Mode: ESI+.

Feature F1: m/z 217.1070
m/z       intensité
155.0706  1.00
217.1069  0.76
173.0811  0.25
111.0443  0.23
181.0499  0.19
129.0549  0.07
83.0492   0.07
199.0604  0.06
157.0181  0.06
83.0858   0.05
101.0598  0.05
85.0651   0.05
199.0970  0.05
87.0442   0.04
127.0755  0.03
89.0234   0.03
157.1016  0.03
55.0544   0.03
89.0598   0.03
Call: C10H17O5+; most likely C10H16O5 as [M+H]+. No structure assigned. Elutes at 8.5 min.
Chance of each structure: Lactone G (AA-DEG), O=C1CCCCC(=O)OCCOCCO1 as [M+H]+: 0.21 | bis(2-hydroxyethyl) hexanedioate, O=C(CCCCC(=O)OCCO)OCCO as [M+H-H2O]+: 0.06 | none of these: 0.73
Fragment ions: 217.1069 = precursor | 199.0970 = C10H15O4+ (loss of H2O) | 173.0811 = C8H13O4+ (loss of C2H4O) | 155.0706 = C8H11O3+ (loss of C2H6O2) | 129.0549 = C6H9O3+ (loss of C4H8O2) | 111.0443 = C6H7O2+ (loss of C4H10O3) | 101.0598 = C5H9O2+ (loss of C5H8O3) | 85.0651 = C5H9O+ (loss of C5H8O4) | 83.0858 = C6H11+ (loss of C4H6O5) | 83.0492 = C5H7O+ (loss of C5H10O4)

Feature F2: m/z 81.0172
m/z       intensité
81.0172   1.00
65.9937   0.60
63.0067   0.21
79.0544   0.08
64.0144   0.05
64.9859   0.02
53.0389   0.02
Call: Mass differences fit H2O to 63.0067. Elutes at 8.4 min.

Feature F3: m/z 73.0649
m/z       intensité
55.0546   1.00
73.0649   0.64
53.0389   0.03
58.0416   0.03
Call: C4H9O+; most likely C4H8O as [M+H]+. No structure assigned. Class: Organooxygen compounds. Elutes at 8.5 min.
Chance of each structure for C4H8O [M+H]+: Butanone, CCC(C)=O: 0.47 | 2-methylpropanal, CC(C)C=O: 0.11 | none of these: 0.42
Fragment ions: 73.0649 = precursor | 55.0546 = C4H7+ (loss of H2O)

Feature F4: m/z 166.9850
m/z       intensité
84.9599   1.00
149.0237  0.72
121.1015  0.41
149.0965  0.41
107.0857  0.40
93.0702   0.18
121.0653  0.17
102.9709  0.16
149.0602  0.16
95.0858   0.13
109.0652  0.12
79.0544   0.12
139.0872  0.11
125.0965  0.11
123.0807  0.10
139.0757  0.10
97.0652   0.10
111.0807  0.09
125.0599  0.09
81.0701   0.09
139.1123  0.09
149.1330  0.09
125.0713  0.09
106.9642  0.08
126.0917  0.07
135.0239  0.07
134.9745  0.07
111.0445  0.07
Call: Not annotated. Elutes at 8.4 min.

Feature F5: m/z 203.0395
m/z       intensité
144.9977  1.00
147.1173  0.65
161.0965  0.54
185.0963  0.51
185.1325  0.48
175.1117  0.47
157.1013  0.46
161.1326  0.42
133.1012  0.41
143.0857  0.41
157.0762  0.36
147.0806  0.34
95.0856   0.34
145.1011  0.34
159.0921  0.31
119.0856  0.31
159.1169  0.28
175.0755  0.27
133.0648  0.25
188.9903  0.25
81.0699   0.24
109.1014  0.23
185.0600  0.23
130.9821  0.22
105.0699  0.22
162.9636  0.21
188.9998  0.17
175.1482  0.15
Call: No confident match or formula. Elutes at 8.4 min.

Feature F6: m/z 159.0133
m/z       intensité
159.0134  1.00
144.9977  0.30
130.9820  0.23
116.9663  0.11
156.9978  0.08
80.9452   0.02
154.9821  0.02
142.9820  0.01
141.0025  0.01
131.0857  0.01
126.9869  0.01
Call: Mass differences fit C2H4 to 130.9820, C3H6 to 116.9663. Elutes at 8.5 min.

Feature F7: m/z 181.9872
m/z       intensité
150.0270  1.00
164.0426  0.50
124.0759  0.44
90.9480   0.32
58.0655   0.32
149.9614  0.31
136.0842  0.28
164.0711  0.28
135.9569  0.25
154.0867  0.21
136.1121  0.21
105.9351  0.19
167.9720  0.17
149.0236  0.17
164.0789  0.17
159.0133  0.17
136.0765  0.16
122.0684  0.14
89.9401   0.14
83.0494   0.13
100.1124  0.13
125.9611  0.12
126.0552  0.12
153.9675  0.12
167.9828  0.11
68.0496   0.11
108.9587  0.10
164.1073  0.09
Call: Likely iron adduct ion: FeC3H10O5+. A better scan would help confirm this. Elutes at 8.4 min.

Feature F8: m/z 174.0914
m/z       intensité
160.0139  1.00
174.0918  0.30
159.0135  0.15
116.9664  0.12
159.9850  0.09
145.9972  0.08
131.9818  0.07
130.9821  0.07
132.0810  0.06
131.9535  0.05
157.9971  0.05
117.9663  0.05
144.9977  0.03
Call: Ion formula probably C11H12NO+. Another ion of the same compound would help confirm this. Much of the strong signal is not assigned to this ion. Elutes at 8.5 min.

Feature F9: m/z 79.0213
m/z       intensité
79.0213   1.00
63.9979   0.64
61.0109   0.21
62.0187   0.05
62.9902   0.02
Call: [M+H]+ of C2H6OS: Dimethyl sulfoxide, C[S+](C)[O-]. Elutes at 8.5 min.
Chance of each structure for C2H6OS [M+H]+: Dimethyl sulfoxide, C[S+](C)[O-]: 0.90 | none of these: 0.10
Fragment ions: 79.0213 = precursor | 61.0109 = C2H5S+ (loss of H2O)

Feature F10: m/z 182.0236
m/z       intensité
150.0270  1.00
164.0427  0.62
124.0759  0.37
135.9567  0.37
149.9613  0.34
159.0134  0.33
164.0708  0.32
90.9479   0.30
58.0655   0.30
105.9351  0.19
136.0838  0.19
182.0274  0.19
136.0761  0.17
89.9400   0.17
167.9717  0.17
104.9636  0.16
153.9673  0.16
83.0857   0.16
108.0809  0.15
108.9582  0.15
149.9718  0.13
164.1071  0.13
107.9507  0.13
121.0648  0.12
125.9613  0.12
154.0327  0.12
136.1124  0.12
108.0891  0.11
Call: Likely iron adduct ion: FeC4H14O4+. A better scan would help confirm this. Elutes at 8.4 min.

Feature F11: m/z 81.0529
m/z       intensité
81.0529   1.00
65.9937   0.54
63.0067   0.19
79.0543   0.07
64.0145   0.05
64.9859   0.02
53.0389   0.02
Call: Ion formula probably C5H6N+. What was isolated is the M+1 isotope of that ion. Elutes at 8.5 min.

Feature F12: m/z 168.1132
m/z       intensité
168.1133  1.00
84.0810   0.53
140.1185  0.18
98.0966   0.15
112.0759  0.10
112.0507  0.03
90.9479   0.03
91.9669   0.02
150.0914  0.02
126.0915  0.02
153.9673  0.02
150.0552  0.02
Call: C8H14N3O+; most likely C8H13N3O as [M+H]+. No structure assigned. Elutes at 8.6 min.
Fragment ions: 168.1133 = precursor | 140.1185 = C7H14N3+ (loss of CO) | 112.0759 = C6H10NO+ (loss of C2H4N2) | 112.0507 = C4H6N3O+ (loss of C4H8) | 98.0966 = C6H12N+ (loss of C2H2N2O) | 84.0810 = C5H10N+ (loss of C3H4N2O)

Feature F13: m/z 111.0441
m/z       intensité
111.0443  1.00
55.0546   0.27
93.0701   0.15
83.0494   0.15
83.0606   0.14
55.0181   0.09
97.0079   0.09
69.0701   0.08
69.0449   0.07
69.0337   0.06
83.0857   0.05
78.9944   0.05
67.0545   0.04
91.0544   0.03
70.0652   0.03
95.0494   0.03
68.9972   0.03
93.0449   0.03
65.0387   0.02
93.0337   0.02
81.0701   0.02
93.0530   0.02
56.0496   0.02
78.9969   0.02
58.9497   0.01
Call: Mass differences fit CO to 83.0494, C2H2O to 69.0337, C3H6 to 68.9972, CO2 to 67.0545. By mass alone: 95.0494 C6H7O+, 93.0337 C6H5O+, 83.0494 C5H7O+, 69.0449 C3H5N2+, 69.0337 C4H5O+, 67.0545 C5H7+, 65.0387 C5H5+, 55.0546 C4H7+, 55.0181 C3H3O+. Elutes at 8.6 min.

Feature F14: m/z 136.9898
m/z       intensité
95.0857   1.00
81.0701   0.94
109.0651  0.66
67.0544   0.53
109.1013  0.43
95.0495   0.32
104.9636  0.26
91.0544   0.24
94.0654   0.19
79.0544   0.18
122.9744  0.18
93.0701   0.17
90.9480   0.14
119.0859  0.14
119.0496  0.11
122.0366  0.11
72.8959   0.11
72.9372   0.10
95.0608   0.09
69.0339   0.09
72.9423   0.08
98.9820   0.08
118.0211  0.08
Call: Likely iron adduct ion: FeC2H9O3+. A better scan would help confirm this. Elutes at 8.5 min.

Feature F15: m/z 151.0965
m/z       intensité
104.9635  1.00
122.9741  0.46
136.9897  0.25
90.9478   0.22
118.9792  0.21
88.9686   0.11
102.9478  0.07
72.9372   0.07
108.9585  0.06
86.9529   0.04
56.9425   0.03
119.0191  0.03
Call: C6H15O4+; most likely C6H14O4 as [M+H]+. No structure assigned. Much of the strong signal is not assigned to this ion. Elutes at 8.6 min.

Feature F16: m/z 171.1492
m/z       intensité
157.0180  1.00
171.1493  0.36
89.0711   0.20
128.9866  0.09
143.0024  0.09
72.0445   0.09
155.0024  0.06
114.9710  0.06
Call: Ion formula probably C9H19N2O+. Much of the strong signal is not assigned to this ion. Elutes at 8.4 min.

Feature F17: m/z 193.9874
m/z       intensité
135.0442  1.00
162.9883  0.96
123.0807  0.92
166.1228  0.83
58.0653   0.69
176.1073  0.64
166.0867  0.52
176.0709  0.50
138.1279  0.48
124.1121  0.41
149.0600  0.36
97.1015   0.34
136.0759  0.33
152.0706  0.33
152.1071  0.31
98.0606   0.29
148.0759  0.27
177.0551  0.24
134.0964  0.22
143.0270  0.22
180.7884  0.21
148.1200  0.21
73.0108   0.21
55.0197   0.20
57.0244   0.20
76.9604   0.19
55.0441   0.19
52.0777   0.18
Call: Unassigned. Elutes at 8.6 min.

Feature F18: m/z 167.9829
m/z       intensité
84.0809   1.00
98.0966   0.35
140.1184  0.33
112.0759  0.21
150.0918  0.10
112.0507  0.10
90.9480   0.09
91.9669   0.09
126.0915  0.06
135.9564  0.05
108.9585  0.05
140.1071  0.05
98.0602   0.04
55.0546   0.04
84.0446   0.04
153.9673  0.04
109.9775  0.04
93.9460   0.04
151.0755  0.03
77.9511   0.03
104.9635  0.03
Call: Reads as inorganic or metal-containing ion. A better scan would help confirm this. Elutes at 8.6 min.

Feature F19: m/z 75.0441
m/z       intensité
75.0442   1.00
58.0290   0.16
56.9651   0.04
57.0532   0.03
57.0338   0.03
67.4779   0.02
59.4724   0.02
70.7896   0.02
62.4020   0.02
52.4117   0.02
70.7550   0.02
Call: C3H7O2+; most likely C3H6O2 as [M+H]+. No structure assigned. Elutes at 8.4 min.

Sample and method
MS platform: Q Exactive HF
Method: LC-HRMS Q Exactive HF, positive mode
Extract: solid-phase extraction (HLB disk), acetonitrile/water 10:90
Material: river surface water
Setting: river, Luxembourg monitoring
Title: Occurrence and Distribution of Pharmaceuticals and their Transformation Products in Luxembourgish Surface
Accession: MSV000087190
